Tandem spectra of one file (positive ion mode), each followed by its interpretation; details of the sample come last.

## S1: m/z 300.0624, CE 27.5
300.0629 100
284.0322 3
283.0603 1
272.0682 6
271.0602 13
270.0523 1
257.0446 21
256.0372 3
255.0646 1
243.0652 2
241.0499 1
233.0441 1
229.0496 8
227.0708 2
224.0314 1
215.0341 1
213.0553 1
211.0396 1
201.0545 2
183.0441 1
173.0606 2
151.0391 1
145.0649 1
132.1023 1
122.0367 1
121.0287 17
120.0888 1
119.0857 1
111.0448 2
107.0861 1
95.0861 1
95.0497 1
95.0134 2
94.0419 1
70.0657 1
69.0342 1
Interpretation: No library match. Formula candidates: C12H15NO6P+ 0.13. Precursor loses CO to 272.0682. By mass alone: 119.0857 C9H11+, 111.0448 C6H7O2+, 95.0134 C5H3O2+, 70.0657 C4H8N+.

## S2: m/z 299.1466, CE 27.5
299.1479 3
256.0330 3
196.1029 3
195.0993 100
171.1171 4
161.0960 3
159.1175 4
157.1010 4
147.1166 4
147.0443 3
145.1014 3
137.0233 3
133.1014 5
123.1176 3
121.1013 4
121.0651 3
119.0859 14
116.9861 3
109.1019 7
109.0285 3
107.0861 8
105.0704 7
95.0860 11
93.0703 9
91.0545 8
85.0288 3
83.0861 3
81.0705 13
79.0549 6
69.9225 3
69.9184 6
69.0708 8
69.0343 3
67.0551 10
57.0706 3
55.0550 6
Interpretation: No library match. Formula candidates: C13H24NaO6+ 0.09. By mass alone: 133.1014 C10H13+, 119.0859 C9H11+, 109.1019 C8H13+, 107.0861 C8H11+, 105.0704 C8H9+, 95.0860 C7H11+, 93.0703 C7H9+, 91.0545 C7H7+, 81.0705 C6H9+, 79.0549 C6H7+.

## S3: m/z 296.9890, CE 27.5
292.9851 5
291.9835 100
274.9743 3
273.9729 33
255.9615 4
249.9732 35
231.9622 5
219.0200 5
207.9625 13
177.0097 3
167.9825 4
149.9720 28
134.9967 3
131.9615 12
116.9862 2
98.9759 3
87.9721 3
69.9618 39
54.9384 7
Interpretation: Likely inorganic or metal-containing ion. Confidence 0.80.

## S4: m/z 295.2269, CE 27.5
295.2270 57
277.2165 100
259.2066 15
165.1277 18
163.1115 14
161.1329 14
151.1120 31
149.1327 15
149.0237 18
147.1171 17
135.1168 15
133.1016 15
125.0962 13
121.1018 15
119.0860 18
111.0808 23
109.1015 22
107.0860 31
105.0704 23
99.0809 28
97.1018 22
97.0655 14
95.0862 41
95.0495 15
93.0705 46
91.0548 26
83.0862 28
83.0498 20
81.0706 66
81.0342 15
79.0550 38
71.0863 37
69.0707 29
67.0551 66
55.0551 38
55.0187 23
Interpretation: A weak lead: FA 18:3;O, C18H30O3, [M+H]+. Confidence 0.55.
Peak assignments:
  295.2270 C18H31O3+ (precursor)
  277.2165 C18H29O2+ (loss of H2O)
  259.2066 C18H27O+ (loss of 2 H2O)
  165.1277 C11H17O+ (loss of C7H14O2)
  163.1115 C11H15O+ (loss of C7H16O2)
  161.1329 C12H17+ (loss of C6H14O3)
  151.1120 C10H15O+ (loss of C8H16O2)
  149.1327 C11H17+ (loss of C7H14O3)
  147.1171 C11H15+ (loss of C7H16O3)
  135.1168 C10H15+ (loss of C8H16O3)
  133.1016 C10H13+ (loss of C8H18O3)
  125.0962 C8H13O+ (loss of C10H18O2)
  121.1018 C9H13+ (loss of C9H18O3)
  119.0860 C9H11+ (loss of C9H20O3)
  111.0808 C7H11O+ (loss of C11H20O2)
  109.1015 C8H13+ (loss of C10H18O3)
  107.0860 C8H11+ (loss of C10H20O3)
  105.0704 C8H9+ (loss of C10H22O3)
  99.0809 C6H11O+ (loss of C12H20O2)
  97.1018 C7H13+ (loss of C11H18O3)
  97.0655 C6H9O+ (loss of C12H22O2)
  95.0862 C7H11+
  95.0495 C6H7O+
  93.0705 C7H9+
  91.0548 C7H7+
  83.0862 C6H11+
  83.0498 C5H7O+
  81.0706 C6H9+
  81.0342 C5H5O+
  79.0550 C6H7+
  71.0863 C5H11+
  69.0707 C5H9+
  67.0551 C5H7+
  55.0551 C4H7+
  55.0187 C3H3O+

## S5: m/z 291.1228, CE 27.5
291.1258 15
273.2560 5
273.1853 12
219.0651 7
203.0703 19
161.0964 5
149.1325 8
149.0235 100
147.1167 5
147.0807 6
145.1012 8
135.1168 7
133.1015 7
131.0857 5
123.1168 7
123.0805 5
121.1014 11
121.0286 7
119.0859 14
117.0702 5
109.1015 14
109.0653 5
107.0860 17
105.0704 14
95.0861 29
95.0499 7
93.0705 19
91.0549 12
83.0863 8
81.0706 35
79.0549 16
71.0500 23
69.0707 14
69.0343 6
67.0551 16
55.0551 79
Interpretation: Likely formula C16H18O5 ([M+H]+, ion C16H19O5+). Confidence 0.81.
Peak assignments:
  291.1258 C16H19O5+ (precursor)
  219.0651 C12H11O4+ (loss of C4H8O)
  203.0703 C12H11O3+ (loss of C4H8O2)
  161.0964 C11H13O+ (loss of C5H6O4)
  149.0235 C8H5O3+ (loss of C8H14O2)
  147.1167 C11H15+ (loss of C5H4O5)
  147.0807 C10H11O+ (loss of C6H8O4)
  145.1012 C11H13+ (loss of C5H6O5)
  135.1168 C10H15+ (loss of C6H4O5)
  133.1015 C10H13+ (loss of C6H6O5)
  131.0857 C10H11+ (loss of C6H8O5)
  123.1168 C9H15+ (loss of C7H4O5)
  123.0805 C8H11O+ (loss of C8H8O4)
  121.1014 C9H13+ (loss of C7H6O5)
  121.0286 C7H5O2+ (loss of C9H14O3)
  119.0859 C9H11+ (loss of C7H8O5)
  117.0702 C9H9+ (loss of C7H10O5)
  109.1015 C8H13+ (loss of C8H6O5)
  109.0653 C7H9O+ (loss of C9H10O4)
  107.0860 C8H11+ (loss of C8H8O5)
  105.0704 C8H9+ (loss of C8H10O5)
  95.0861 C7H11+ (loss of C9H8O5)
  95.0499 C6H7O+ (loss of C10H12O4)
  93.0705 C7H9+ (loss of C9H10O5)
  91.0549 C7H7+
  83.0863 C6H11+
  81.0706 C6H9+
  79.0549 C6H7+
  71.0500 C4H7O+
  69.0707 C5H9+
  69.0343 C4H5O+
  67.0551 C5H7+
  55.0551 C4H7+

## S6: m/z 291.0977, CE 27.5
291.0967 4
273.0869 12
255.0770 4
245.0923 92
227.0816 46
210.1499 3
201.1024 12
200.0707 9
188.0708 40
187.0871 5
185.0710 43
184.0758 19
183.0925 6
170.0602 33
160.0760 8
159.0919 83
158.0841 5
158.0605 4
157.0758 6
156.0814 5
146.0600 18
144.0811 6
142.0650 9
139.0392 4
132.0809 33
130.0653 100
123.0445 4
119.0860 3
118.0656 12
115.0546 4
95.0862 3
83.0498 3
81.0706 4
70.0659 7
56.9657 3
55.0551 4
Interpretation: [M+H]+ of C14H14N2O5; best candidate, uncertain: Malonyltryptophan, O=C(O)CC(=O)NC(Cc1c[nH]c2ccccc12)C(=O)O. Likely class: Carboxylic acids and derivatives. Confidence 0.68.
Peak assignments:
  291.0967 C14H15N2O5+ (precursor)
  273.0869 C14H13N2O4+ (loss of H2O)
  255.0770 C14H11N2O3+ (loss of 2 H2O)
  245.0923 C13H13N2O3+ (loss of CH2O2)
  227.0816 C13H11N2O2+ (loss of CH2O2 + H2O)
  201.1024 C12H13N2O+ (loss of C2H2O4)
  200.0707 C12H10NO2+ (loss of C2H5NO3)
  188.0708 C11H10NO2+ (loss of C3H5NO3)
  187.0871 C11H11N2O+ (loss of C3H4O4)
  185.0710 C11H9N2O+ (loss of C3H6O4)
  184.0758 C12H10NO+ (loss of C2H5NO4)
  183.0925 C12H11N2+ (loss of C2H4O5)
  170.0602 C11H8NO+ (loss of C3H7NO4)
  160.0760 C10H10NO+ (loss of C4H5NO4)
  159.0919 C10H11N2+ (loss of C4H4O5)
  157.0758 C10H9N2+ (loss of C4H6O5)
  156.0814 C11H10N+ (loss of C3H5NO5)
  146.0600 C9H8NO+ (loss of C5H7NO4)
  144.0811 C10H10N+ (loss of C4H5NO5)
  142.0650 C10H8N+ (loss of C4H7NO5)
  139.0392 C7H7O3+ (loss of C7H8N2O2)
  132.0809 C9H10N+ (loss of C5H5NO5)
  130.0653 C9H8N+ (loss of C5H7NO5)
  123.0445 C7H7O2+ (loss of C7H8N2O3)
  118.0656 C8H8N+ (loss of C6H7NO5)
  81.0706 C6H9+
  70.0659 C4H8N+
  55.0551 C4H7+
Chance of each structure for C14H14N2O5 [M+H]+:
  68% Malonyltryptophan, O=C(O)CC(=O)NC(Cc1c[nH]c2ccccc12)C(=O)O
  32% other

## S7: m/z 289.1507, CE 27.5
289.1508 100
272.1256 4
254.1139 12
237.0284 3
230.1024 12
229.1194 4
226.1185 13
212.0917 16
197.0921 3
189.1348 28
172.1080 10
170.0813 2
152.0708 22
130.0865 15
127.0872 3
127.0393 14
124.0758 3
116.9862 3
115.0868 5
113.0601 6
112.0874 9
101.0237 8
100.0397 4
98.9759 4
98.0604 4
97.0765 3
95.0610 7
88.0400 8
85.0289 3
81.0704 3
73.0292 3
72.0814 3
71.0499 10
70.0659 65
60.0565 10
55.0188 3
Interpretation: Likely formula C11H20N4O5 ([M+H]+, ion C11H21N4O5+). Likely class: Carboxylic acids and derivatives. Confidence 0.81.
Peak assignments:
  289.1508 C11H21N4O5+ (precursor)
  272.1256 C11H18N3O5+ (loss of NH3)
  254.1139 C11H16N3O4+ (loss of H2O + NH3)
  230.1024 C10H16NO5+ (loss of CH5N3)
  229.1194 C10H17N2O4+ (loss of CH4N2O)
  226.1185 C10H16N3O3+ (loss of CH5NO2)
  212.0917 C10H14NO4+ (loss of CH7N3O)
  197.0921 C9H13N2O3+ (loss of C2H8N2O2)
  189.1348 C7H17N4O2+ (loss of C4H4O3)
  172.1080 C7H14N3O2+ (loss of C4H7NO3)
  152.0708 C8H10NO2+ (loss of C3H11N3O3)
  130.0865 C6H12NO2+ (loss of C5H9N3O3)
  127.0872 C6H11N2O+ (loss of C5H10N2O4)
  127.0393 C6H7O3+ (loss of C5H14N4O2)
  124.0758 C7H10NO+ (loss of C4H11N3O4)
  115.0868 C5H11N2O+ (loss of C6H10N2O4)
  113.0601 C6H9O2+ (loss of C5H12N4O3)
  112.0874 C5H10N3+ (loss of C6H11NO5)
  101.0237 C4H5O3+ (loss of C7H16N4O2)
  100.0397 C4H6NO2+ (loss of C7H15N3O3)
  98.0604 C5H8NO+ (loss of C6H13N3O4)
  95.0610 C5H7N2+ (loss of C6H14N2O5)
  88.0400 C3H6NO2+
  85.0289 C4H5O2+
  81.0704 C6H9+
  73.0292 C3H5O2+
  72.0814 C4H10N+
  71.0499 C4H7O+
  70.0659 C4H8N+
  55.0188 C3H3O+

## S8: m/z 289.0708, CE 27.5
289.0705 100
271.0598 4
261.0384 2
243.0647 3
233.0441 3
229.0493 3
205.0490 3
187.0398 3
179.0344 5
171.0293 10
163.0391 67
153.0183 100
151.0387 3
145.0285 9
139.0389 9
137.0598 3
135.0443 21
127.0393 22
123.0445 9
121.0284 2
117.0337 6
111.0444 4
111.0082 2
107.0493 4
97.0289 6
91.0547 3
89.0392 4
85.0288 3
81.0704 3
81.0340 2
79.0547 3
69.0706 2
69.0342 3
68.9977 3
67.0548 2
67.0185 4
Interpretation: Likely Eriodictyol, O=C1CC(c2ccc(O)c(O)c2)Oc2cc(O)cc(O)c21 or a close isomer (C15H12O6, [M+H]+). Likely class: Linear 1,3-diarylpropanoids. Confidence 0.85.
Peak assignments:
  289.0705 C15H13O6+ (precursor)
  271.0598 C15H11O5+ (loss of H2O)
  179.0344 C9H7O4+ (loss of C6H6O2)
  171.0293 C7H7O5+ (loss of C8H6O)
  163.0391 C9H7O3+ (loss of C6H6O3)
  153.0183 C7H5O4+ (loss of C8H8O2)
  145.0285 C9H5O2+ (loss of C6H8O4)
  139.0389 C7H7O3+ (loss of C8H6O3)
  135.0443 C8H7O2+ (loss of C7H6O4)
  127.0393 C6H7O3+ (loss of C9H6O3)
  123.0445 C7H7O2+ (loss of C8H6O4)
  117.0337 C8H5O+ (loss of C7H8O5)
  111.0444 C6H7O2+ (loss of C9H6O4)
  97.0289 C5H5O2+ (loss of C10H8O4)
  89.0392 C7H5+
  67.0185 C4H3O+
Chance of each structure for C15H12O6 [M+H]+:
  45% Eriodictyol, O=C1CC(c2ccc(O)c(O)c2)Oc2cc(O)cc(O)c21
  22% 2',3,4,4',6'-pentahydroxychalcone, O=C(C=Cc1ccc(O)c(O)c1)c1c(O)cc(O)cc1O
  33% other

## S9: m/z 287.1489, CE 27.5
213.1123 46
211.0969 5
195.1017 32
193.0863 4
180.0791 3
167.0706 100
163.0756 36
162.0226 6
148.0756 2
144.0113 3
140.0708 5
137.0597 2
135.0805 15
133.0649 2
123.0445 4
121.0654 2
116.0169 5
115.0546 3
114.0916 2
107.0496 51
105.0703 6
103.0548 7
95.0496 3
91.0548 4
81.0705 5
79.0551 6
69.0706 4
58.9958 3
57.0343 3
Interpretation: [M+H]+ of C14H22O6; best candidate, uncertain: COc1cc(CCCO)cc(OC)c1OC(CO)CO. Likely class: Benzene and substituted derivatives. Confidence 0.66.
Peak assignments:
  213.1123 C11H17O4+ (loss of C3H6O2)
  211.0969 C11H15O4+ (loss of C3H8O2)
  195.1017 C11H15O3+ (loss of C3H8O3)
  167.0706 C9H11O3+ (loss of C5H12O3)
  135.0805 C9H11O+ (loss of C5H12O5)
  107.0496 C7H7O+ (loss of C7H16O5)
  105.0703 C8H9+ (loss of C6H14O6)
  103.0548 C8H7+ (loss of C6H16O6)
  81.0705 C6H9+
  79.0551 C6H7+
  69.0706 C5H9+
Chance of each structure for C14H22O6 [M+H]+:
  66% COc1cc(CCCO)cc(OC)c1OC(CO)CO
  34% other

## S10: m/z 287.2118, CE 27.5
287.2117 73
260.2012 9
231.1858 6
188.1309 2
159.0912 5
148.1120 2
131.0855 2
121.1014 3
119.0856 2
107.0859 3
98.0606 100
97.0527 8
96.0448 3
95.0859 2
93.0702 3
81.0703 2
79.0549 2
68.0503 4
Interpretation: Ion formula probably C18H27N2O+. Confidence 0.65.
Peak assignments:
  287.2117 C18H27N2O+ (precursor)
  260.2012 C17H26NO+ (loss of HCN)
  231.1858 C15H23N2+ (loss of C3H4O)
  159.0912 C10H11N2+ (loss of C8H16O)
  98.0606 C5H8NO+ (loss of C13H19N)

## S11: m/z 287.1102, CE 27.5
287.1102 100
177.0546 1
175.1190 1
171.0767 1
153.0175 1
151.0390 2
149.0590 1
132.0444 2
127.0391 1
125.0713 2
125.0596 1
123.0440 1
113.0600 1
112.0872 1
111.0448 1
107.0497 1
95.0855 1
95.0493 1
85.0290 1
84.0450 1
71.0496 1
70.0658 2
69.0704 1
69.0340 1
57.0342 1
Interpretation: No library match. Formula candidates: C9H15N6O5+ 0.29. By mass alone: 171.0767 C7H11N2O3+, 125.0713 C6H9N2O+, 125.0596 C7H9O2+, 123.0440 C7H7O2+, 113.0600 C6H9O2+, 112.0872 C5H10N3+, 111.0448 C6H7O2+, 107.0497 C7H7O+, 95.0855 C7H11+, 95.0493 C6H7O+, 85.0290 C4H5O2+, 84.0450 C4H6NO+, 71.0496 C4H7O+, 70.0658 C4H8N+, 69.0704 C5H9+, 69.0340 C4H5O+, 57.0342 C3H5O+. Possible markers: 84.0450 (glutamate or glutamine fragment), 70.0658 (proline immonium).

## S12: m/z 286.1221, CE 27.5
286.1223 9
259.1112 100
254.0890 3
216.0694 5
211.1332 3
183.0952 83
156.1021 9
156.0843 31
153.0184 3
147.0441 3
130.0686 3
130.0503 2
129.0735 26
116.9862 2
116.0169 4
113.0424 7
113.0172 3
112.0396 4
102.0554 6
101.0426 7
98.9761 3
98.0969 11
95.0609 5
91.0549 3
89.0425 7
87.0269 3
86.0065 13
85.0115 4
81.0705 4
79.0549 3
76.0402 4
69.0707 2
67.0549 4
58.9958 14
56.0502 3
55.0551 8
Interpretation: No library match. Formula candidates: C12H20N3O3S+ 0.73. If right, neutral C12H19N3O3S, [M+H]+. If C12H20N3O3S+: assigned ions: 259.1112 C11H19N2O3S+, 216.0694 C9H14NO3S+, 183.0952 C9H15N2S+, 156.1021 C8H14NO2+, 156.0843 C8H14NS+, 129.0735 C7H13S+, 116.0169 C4H6NOS+, 113.0424 C6H9S+, 102.0554 C4H8NO2+, 101.0426 C5H9S+, 98.0969 C6H12N+, 95.0609 C5H7N2+, 89.0425 C4H9S+, 86.0065 C3H4NS+, 76.0402 C2H6NO2+, 58.9958 C2H3S+, 55.0551 C4H7+. Precursor loses HCN to 259.1112.

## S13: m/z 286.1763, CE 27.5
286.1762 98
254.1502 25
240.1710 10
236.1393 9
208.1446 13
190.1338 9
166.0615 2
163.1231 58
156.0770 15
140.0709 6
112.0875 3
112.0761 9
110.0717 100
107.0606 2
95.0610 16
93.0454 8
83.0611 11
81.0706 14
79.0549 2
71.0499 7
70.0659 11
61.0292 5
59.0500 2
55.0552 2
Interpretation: Likely formula C13H23N3O4 ([M+H]+, ion C13H24N3O4+). Likely class: Carboxylic acids and derivatives. Confidence 0.80.
Peak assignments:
  286.1762 C13H24N3O4+ (precursor)
  254.1502 C12H20N3O3+ (loss of CH4O)
  240.1710 C12H22N3O2+ (loss of CH2O2)
  236.1393 C12H18N3O2+ (loss of CH6O2)
  208.1446 C11H18N3O+ (loss of C2H6O3)
  190.1338 C11H16N3+ (loss of C2H8O4)
  163.1231 C10H15N2+ (loss of C3H9NO4)
  156.0770 C6H10N3O2+ (loss of C7H14O2)
  140.0709 C7H10NO2+ (loss of C6H14N2O2)
  110.0717 C5H8N3+ (loss of C8H16O4)
  95.0610 C5H7N2+ (loss of C8H17NO4)
  93.0454 C5H5N2+ (loss of C8H19NO4)
  83.0611 C4H7N2+
  81.0706 C6H9+
  71.0499 C4H7O+
  70.0659 C4H8N+
  61.0292 C2H5O2+

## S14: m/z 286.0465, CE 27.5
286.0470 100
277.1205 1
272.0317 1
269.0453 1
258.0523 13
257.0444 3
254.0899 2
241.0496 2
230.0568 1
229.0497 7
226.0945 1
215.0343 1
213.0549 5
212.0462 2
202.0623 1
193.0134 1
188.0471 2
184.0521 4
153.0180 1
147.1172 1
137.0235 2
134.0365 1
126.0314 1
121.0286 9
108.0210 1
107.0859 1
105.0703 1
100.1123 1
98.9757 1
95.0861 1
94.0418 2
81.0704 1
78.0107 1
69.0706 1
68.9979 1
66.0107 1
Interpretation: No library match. No formula scored well. Precursor loses CO to 258.0523, C2H2O3 to 212.0462. By mass alone: 107.0859 C8H11+, 105.0703 C8H9+, 95.0861 C7H11+.

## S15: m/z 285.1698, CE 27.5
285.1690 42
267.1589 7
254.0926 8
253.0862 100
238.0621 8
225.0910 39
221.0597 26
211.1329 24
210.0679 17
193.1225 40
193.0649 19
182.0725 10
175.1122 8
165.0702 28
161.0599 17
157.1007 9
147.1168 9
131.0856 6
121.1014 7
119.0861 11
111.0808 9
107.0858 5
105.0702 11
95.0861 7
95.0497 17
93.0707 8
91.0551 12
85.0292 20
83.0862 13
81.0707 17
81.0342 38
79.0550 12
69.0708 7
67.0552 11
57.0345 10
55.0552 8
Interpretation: The ion is C15H25O5+.

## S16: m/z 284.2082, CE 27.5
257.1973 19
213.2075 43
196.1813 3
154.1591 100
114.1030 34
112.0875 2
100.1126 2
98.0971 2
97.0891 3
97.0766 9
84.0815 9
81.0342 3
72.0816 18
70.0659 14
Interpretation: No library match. Formula candidates: C13H26N5O2+ 0.31. Precursor loses HCN to 257.1973. By mass alone: 154.1591 C10H20N+, 114.1030 C5H12N3+, 97.0766 C5H9N2+, 84.0815 C5H10N+.

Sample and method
Species named by the depositors: Macadamia ternifolia
MS platform: Q Exactive
Project: Reference metabolome of Macadamia ternifolia, several tissues, redundant spectra removed
